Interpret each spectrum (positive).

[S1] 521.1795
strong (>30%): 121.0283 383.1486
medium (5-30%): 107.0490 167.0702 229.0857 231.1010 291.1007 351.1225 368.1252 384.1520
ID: C29H29O9+; most likely C29H28O9 as [M+H]+. No structure assigned. RT = 3.8 min.
Annotated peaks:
  383.1486 C22H23O6+
  368.1252 C21H20O6+•
  351.1225 C21H19O5+
  291.1007 C19H15O3+
  231.1010 C14H15O3+
  229.0857 C14H13O3+
  167.0702 C9H11O3+
  121.0283 C7H5O2+
  107.0490 C7H7O+

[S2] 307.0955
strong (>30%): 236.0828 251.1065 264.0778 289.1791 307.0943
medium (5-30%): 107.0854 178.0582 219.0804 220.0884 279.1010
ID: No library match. No confident formula. Losses from the precursor: CO to 279.1010. Low-mass fragments fit 107.0854 C8H11+. RT = 3.8 min

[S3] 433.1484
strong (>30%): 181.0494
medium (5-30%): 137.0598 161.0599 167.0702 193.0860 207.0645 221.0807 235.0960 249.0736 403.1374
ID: C22H25O9+; most likely C22H24O9 as [M+H]+. No structure assigned. RT = 3.7 min.
Annotated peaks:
  403.1374 C21H23O8+ (CH2O lost)
  235.0960 C13H15O4+
  221.0807 C12H13O4+
  207.0645 C11H11O4+
  193.0860 C11H13O3+
  181.0494 C9H9O4+
  167.0702 C9H11O3+
  161.0599 C10H9O2+
  137.0598 C8H9O2+

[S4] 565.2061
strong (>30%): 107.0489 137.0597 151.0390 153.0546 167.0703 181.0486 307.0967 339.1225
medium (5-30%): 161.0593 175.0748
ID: Best ion formula, uncertain: C31H33O10+. RT = 4.0 min.
Annotated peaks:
  339.1225 C20H19O5+
  307.0967 C19H15O4+
  181.0486 C9H9O4+
  175.0748 C11H11O2+
  167.0703 C9H11O3+
  161.0593 C10H9O2+
  153.0546 C8H9O3+
  151.0390 C8H7O3+
  137.0597 C8H9O2+
  107.0489 C7H7O+

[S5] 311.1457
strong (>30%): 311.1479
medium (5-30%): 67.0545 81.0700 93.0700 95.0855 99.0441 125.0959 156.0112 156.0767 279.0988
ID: Best ion formula, uncertain: C14H24NaO6+. Another ion of the same compound would help confirm this. RT = 3.8 min.
Annotated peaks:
  311.1479 C14H24NaO6+ (precursor)
  125.0959 C8H13O+
  99.0441 C5H7O2+
  95.0855 C7H11+
  93.0700 C7H9+
  81.0700 C6H9+
  67.0545 C5H7+

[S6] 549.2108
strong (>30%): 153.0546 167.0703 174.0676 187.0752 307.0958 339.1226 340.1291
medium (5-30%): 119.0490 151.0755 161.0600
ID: Best ion formula, uncertain: C31H33O9+. RT = 3.8 min.
Annotated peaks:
  339.1226 C20H19O5+
  307.0958 C19H15O4+
  187.0752 C12H11O2+
  174.0676 C11H10O2+•
  167.0703 C9H11O3+
  161.0600 C10H9O2+
  153.0546 C8H9O3+
  151.0755 C9H11O2+
  119.0490 C8H7O+

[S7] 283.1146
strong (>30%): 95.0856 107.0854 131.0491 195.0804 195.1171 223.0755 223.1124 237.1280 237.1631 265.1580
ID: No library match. No confident formula. Low-mass fragments fit 107.0854 C8H11+, 95.0856 C7H11+. RT = 3.8 min

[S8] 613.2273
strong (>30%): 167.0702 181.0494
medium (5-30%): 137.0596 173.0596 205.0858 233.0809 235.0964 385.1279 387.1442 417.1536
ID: Best ion formula, uncertain: C32H37O12+. Likely class: Furanoid lignans. RT = 3.6 min.
Annotated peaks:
  417.1536 C22H25O8+
  387.1442 C21H23O7+
  385.1279 C21H21O7+
  235.0964 C13H15O4+
  233.0809 C13H13O4+
  205.0858 C12H13O3+
  181.0494 C9H9O4+
  173.0596 C11H9O2+
  167.0702 C9H11O3+
  137.0596 C8H9O2+

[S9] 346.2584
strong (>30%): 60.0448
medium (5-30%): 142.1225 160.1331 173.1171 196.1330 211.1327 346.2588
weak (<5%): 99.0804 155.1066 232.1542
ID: C18H36NO5+; most likely C18H35NO5 as [M+H]+. No structure assigned. A better scan would help confirm this. RT = 3.7 min.
Annotated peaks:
  346.2588 C18H36NO5+ (precursor)
  232.1542 C11H22NO4+
  173.1171 C9H17O3+
  160.1331 C8H18NO2+
  155.1066 C9H15O2+
  142.1225 C8H16NO+
  99.0804 C6H11O+
  60.0448 C2H6NO+

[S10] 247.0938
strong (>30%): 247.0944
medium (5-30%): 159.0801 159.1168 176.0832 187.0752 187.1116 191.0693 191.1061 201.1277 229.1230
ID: Composition C12H16NaO4+; not identified further. Another ion of the same compound would help confirm this. RT = 3.7 min.
Annotated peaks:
  247.0944 C12H16NaO4+ (precursor)
  191.0693 C11H11O3+ (CH5NaO lost)
  187.0752 C12H11O2+ (H5NaO2 lost)
  176.0832 C11H12O2+•
  159.0801 C11H11O+ (CH5NaO3 lost)

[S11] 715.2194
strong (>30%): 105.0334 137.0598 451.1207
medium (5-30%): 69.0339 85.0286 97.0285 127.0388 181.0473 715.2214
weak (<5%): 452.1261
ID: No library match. No confident formula. Low-mass fragments fit 137.0598 C8H9O2+, 127.0388 C6H7O3+, 97.0285 C5H5O2+, 85.0286 C4H5O2+, 69.0339 C4H5O+. RT = 3.7 min

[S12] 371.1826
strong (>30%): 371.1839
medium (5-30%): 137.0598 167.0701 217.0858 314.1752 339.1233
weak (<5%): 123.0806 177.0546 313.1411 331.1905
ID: Best ion formula, uncertain: C20H28NaO5+. RT = 3.8 min.
Annotated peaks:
  371.1839 C20H28NaO5+ (precursor)
  331.1905 C20H27O4+ (HNaO lost)
  313.1411 C17H22NaO4+ (C3H6O lost)
  217.0858 C13H13O3+
  177.0546 C10H9O3+
  167.0701 C9H11O3+
  137.0598 C8H9O2+
  123.0806 C8H11O+

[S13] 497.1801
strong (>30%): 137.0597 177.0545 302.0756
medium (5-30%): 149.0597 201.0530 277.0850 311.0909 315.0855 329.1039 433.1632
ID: C27H29O9+; most likely C27H28O9 as [M+H]+. No structure assigned. RT = 3.7 min.
Annotated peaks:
  433.1632 C26H25O6+ (CH2O2 + H2O lost)
  315.0855 C17H15O6+
  311.0909 C18H15O5+
  277.0850 C18H13O3+
  177.0545 C10H9O3+
  149.0597 C9H9O2+
  137.0597 C8H9O2+

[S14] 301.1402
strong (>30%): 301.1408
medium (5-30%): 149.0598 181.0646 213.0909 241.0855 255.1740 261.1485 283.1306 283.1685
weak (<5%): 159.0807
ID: Best ion formula, uncertain: C16H22NaO4+. RT = 3.7 min.
Annotated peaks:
  301.1408 C16H22NaO4+ (precursor)
  283.1306 C16H20NaO3+ (H2O lost)
  261.1485 C16H21O3+ (HNaO lost)
  213.0909 C14H13O2+ (C2H9NaO2 lost)
  181.0646 C13H9O+
  159.0807 C11H11O+
  149.0598 C9H9O2+

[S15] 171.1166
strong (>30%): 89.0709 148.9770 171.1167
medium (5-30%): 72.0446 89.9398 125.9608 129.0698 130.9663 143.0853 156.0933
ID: Best ion formula, uncertain: C13H15+. Possibly formed in the source. RT = 4.1 min

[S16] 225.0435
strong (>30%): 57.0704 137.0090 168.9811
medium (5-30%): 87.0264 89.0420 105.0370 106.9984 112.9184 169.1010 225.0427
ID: Best ion formula, uncertain: C8H17OS3+. RT = 4.0 min.
Possible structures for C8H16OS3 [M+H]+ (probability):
  CC1(C)CS(=O)CC(C)(C)SS1 (in silico) 8%
  Foetisulfide A, CCC(C)SSCC=C[S+](C)[O-] 5%
  CC1(C)CS(=O)C(C)(C)CSS1 (in silico) 4%
  CC1(C)CSSCC(C)(C)S1=O (in silico) 3%
  something else 80%
Annotated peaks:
  225.0427 C8H17OS3+ (precursor)
  168.9811 C4H9OS3+ (C4H8 lost)
  137.0090 C4H9OS2+ (C4H8S lost)
  106.9984 C3H7S2+
  105.0370 C4H9OS+
  89.0420 C4H9S+
  87.0264 C4H7S+
  57.0704 C4H9+

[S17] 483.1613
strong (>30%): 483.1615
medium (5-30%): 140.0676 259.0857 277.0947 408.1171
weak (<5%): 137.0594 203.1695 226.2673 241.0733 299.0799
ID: Best ion formula, uncertain: C24H28NaO9+. Another ion of the same compound would help confirm this. RT = 3.7 min

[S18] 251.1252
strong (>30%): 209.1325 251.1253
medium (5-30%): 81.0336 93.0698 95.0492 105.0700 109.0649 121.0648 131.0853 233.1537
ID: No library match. No confident formula. Low-mass fragments fit 109.0649 C7H9O+, 95.0492 C6H7O+, 93.0698 C7H9+, 81.0336 C5H5O+. RT = 3.7 min

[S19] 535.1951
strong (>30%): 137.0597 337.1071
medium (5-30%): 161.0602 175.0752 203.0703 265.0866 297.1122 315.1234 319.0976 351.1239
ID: Tentatively COc1cc(C2Oc3c(OC)cc(C4Oc5c(OC)cc(C=CC=O)cc5C4CO)cc3C2CO)ccc1O or a related isomer (C30H30O9, [M+H]+). RT = 3.9 min.
Possible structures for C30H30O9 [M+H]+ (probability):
  COc1cc(C2Oc3c(OC)cc(C4Oc5c(OC)cc(C=CC=O)cc5C4CO)cc3C2CO)ccc1O 43%
  something else 57%
Annotated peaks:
  337.1071 C20H17O5+
  315.1234 C18H19O5+
  297.1122 C18H17O4+
  265.0866 C17H13O3+
  203.0703 C12H11O3+
  175.0752 C11H11O2+
  161.0602 C10H9O2+
  137.0597 C8H9O2+

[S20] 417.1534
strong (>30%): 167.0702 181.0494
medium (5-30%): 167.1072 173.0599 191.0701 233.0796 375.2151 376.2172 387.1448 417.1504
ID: Tentatively Ciwujiatone, COc1cc(C(=O)C2COC(c3cc(OC)c(O)c(OC)c3)C2CO)cc(OC)c1O (C22H26O9, [M+H-H2O]+). Likely class: Furanoid lignans. RT = 3.8 min.
Possible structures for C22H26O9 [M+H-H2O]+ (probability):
  Ciwujiatone, COc1cc(C(=O)C2COC(c3cc(OC)c(O)c(OC)c3)C2CO)cc(OC)c1O 57%
  COc1cc(C2OCC3C2COC3(O)c2cc(OC)c(O)c(OC)c2)cc(OC)c1O (in silico) 3%
  something else 40%
Annotated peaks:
  417.1504 C22H25O8+ (precursor)
  387.1448 C21H23O7+ (CH2O lost)
  191.0701 C11H11O3+
  181.0494 C9H9O4+
  173.0599 C11H9O2+
  167.1072 C10H15O2+
  167.0702 C9H11O3+

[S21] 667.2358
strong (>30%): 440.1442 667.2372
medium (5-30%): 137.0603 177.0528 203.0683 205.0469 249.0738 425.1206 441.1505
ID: Tentatively COc1cc(C(O)C(CO)Oc2c(OC)cc(C3OCC4C(c5cc(OC)c(O)c(OC)c5)OCC34)cc2OC)cc(OC)c1O or a related isomer (C33H40O13, [M+Na]+). Likely class: Furanoid lignans. RT = 4.0 min.
Possible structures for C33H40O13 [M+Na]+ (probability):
  COc1cc(C(O)C(CO)Oc2c(OC)cc(C3OCC4C(c5cc(OC)c(O)c(OC)c5)OCC34)cc2OC)cc(OC)c1O 23%
  COc1cc(C2OCC3C(c4cc(OC)c(OC(CO)C(O)c5ccc(OC)c(O)c5OC)c(OC)c4)OCC23)cc(OC)c1O 13%
  something else 64%
Annotated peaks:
  667.2372 C33H40NaO13+ (precursor)
  440.1442 C22H25NaO8+•
  425.1206 C21H22NaO8+
  249.0738 C11H14NaO5+
  205.0469 C9H10NaO4+
  203.0683 C10H12NaO3+
  177.0528 C8H10NaO3+
  137.0603 C8H9O2+

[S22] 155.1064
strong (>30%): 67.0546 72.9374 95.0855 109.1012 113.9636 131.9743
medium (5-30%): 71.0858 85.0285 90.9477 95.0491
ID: Composition C9H15O2+; not identified further. RT = 3.8 min.
Possible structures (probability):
  5-pentyl-3H-furan-2-one, CCCCCC1=CCC(=O)O1 as [M+H]+ 10%
  4-oxononanoic acid, CCCCCC(=O)CCC(=O)O as [M+H-H2O]+ 6%
  something else 84%
Annotated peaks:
  109.1012 C8H13+ (CH2O2 lost)
  95.0855 C7H11+ (C2H4O2 lost)
  95.0491 C6H7O+ (C3H8O lost)
  85.0285 C4H5O2+ (C5H10 lost)
  71.0858 C5H11+ (C4H4O2 lost)
  67.0546 C5H7+ (C4H8O2 lost)

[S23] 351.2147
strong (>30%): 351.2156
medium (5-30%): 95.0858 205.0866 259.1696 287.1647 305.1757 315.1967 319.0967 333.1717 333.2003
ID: Best ion formula, uncertain: C20H31O5+. Another ion of the same compound would help confirm this. RT = 3.7 min.
Annotated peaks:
  351.2156 C20H31O5+ (precursor)
  305.1757 C18H25O4+ (C2H6O lost)
  287.1647 C18H23O3+ (C2H8O2 lost)
  259.1696 C17H23O2+ (C3H8O3 lost)
  205.0866 C12H13O3+
  95.0858 C7H11+

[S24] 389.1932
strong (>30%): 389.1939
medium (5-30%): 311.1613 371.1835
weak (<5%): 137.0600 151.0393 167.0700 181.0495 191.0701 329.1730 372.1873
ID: C20H30NaO6+; most likely C20H30O6 as [M+Na]+. No structure assigned. RT = 3.9 min.
Annotated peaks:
  389.1939 C20H30NaO6+ (precursor)
  371.1835 C20H28NaO5+ (H2O lost)
  329.1730 C18H26NaO4+ (C2H4O2 lost)
  311.1613 C18H24NaO3+ (C2H6O3 lost)
  191.0701 C11H11O3+
  181.0495 C9H9O4+
  167.0700 C9H11O3+
  151.0393 C8H7O3+
  137.0600 C8H9O2+

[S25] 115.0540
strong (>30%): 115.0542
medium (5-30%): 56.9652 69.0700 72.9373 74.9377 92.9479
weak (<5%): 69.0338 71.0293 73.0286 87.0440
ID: Best ion formula, uncertain: C9H7+. Possibly formed in the source. RT = 3.9 min

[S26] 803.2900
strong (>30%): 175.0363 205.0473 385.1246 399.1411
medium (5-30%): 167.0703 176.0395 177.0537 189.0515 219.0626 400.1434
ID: C41H48NaO15+; most likely C41H48O15 as [M+Na]+. No structure assigned. RT = 4.1 min.
Possible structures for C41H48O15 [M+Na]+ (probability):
  COc1cc(C(O)C(CO)Oc2ccc(C(O)C(CO)Oc3c(OC)cc(C4Oc5c(OC)cc(C=CCO)cc5C4CO)cc3OC)cc2OC)ccc1O (in silico) 21%
  something else 79%
Annotated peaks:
  399.1411 C20H24NaO7+
  385.1246 C19H22NaO7+
  219.0626 C10H12NaO4+
  205.0473 C9H10NaO4+
  189.0515 C9H10NaO3+
  177.0537 C10H9O3+
  175.0363 C8H8NaO3+
  167.0703 C9H11O3+

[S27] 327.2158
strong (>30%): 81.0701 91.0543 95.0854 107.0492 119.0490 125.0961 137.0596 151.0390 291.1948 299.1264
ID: C18H31O5+; most likely C18H30O5 as [M+H]+. No structure assigned. RT = 3.7 min.
Annotated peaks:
  291.1948 C18H27O3+ (2 H2O lost)
  151.0390 C8H7O3+
  137.0596 C8H9O2+
  125.0961 C8H13O+
  119.0490 C8H7O+
  107.0492 C7H7O+
  95.0854 C7H11+
  91.0543 C7H7+
  81.0701 C6H9+

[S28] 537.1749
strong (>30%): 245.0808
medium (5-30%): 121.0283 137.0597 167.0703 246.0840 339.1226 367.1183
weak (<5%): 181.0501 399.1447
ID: C29H29O10+; most likely C29H28O10 as [M+H]+. No structure assigned. RT = 4.0 min.
Annotated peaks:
  399.1447 C22H23O7+
  367.1183 C21H19O6+
  339.1226 C20H19O5+
  245.0808 C14H13O4+
  181.0501 C9H9O4+
  167.0703 C9H11O3+
  137.0597 C8H9O2+
  121.0283 C7H5O2+

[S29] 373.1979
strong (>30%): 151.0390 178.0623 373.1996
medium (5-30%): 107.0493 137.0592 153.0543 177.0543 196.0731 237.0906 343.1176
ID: C20H30NaO5+; most likely C20H30O5 as [M+Na]+. No structure assigned. RT = 3.8 min.
Annotated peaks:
  373.1996 C20H30NaO5+ (precursor)
  196.0731 C10H12O4+•
  178.0623 C10H10O3+•
  177.0543 C10H9O3+
  153.0543 C8H9O3+
  151.0390 C8H7O3+
  137.0592 C8H9O2+
  107.0493 C7H7O+

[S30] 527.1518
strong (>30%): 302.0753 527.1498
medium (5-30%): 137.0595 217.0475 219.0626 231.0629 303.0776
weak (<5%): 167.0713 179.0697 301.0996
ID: Best ion formula, uncertain: C25H28NaO11+. RT = 3.7 min.
Annotated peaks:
  527.1498 C25H28NaO11+ (precursor)
  302.0753 C14H15NaO6+•
  231.0629 C11H12NaO4+
  219.0626 C10H12NaO4+
  217.0475 C10H10NaO4+
  179.0697 C10H11O3+
  137.0595 C8H9O2+

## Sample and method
Acquired on: Q Exactive
Preparation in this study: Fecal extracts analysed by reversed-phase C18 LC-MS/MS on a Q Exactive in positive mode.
Run type: medium control
Study: ONR Primary - Rat - fecal
